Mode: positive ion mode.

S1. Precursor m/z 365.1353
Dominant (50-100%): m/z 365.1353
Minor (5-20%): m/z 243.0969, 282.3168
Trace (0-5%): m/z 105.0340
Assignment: Tentative composition C20H22NaO5+. A better scan would help confirm this. RT = 10.2 min

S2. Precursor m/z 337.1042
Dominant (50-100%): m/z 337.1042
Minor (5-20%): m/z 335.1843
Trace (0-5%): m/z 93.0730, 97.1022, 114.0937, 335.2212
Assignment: Tentative composition C18H18NaO5+. A better scan would help confirm this. RT = 10.2 min

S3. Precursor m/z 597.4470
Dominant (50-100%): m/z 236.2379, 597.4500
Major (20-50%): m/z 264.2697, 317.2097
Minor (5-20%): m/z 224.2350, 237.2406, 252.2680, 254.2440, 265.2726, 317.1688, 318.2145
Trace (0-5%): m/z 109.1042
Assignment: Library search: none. Tentative formulas, best first: C33H61N2O7+ (score 0.14, explains 66%). RT = 10.1 min

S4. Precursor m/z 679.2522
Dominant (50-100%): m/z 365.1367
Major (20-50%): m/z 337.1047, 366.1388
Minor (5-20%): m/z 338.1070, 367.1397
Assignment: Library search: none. Tentative formulas, best first: C40H39O10+ (score 0.14, explains 100%). RT = 10.0 min

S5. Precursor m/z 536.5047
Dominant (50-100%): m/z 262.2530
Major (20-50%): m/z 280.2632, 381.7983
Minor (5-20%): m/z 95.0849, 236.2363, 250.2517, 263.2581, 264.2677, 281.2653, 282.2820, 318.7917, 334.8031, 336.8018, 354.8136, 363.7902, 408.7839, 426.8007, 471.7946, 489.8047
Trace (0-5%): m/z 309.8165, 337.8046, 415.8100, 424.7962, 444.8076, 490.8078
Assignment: C34H66NO3+; most likely C34H65NO3 as [M+H]+. No structure assigned. Confidence 0.86. RT = 10.4 min

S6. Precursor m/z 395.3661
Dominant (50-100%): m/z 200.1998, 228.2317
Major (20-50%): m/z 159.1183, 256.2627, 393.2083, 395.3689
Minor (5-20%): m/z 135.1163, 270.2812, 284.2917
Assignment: Tentative composition C29H47+. A better scan would help confirm this. Some main peaks are unassigned, so the spectrum may be mixed. RT = 10.3 min

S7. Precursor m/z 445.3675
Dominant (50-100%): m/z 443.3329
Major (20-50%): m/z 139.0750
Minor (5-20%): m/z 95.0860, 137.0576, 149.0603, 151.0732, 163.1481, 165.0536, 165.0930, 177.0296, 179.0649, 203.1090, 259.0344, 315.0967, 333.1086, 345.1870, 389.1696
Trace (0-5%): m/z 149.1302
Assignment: The ion is C29H49O3+. A better scan would help confirm this. Some main peaks are unassigned, so the spectrum may be mixed. RT = 10.2 min

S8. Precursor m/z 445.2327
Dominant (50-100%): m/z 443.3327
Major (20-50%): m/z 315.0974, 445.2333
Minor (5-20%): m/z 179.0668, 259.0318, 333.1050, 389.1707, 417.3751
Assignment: Tentative composition C20H39NaO7P+. RT = 10.1 min

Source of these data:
Species: Homo sapiens
Acquired on: maXis
Preparation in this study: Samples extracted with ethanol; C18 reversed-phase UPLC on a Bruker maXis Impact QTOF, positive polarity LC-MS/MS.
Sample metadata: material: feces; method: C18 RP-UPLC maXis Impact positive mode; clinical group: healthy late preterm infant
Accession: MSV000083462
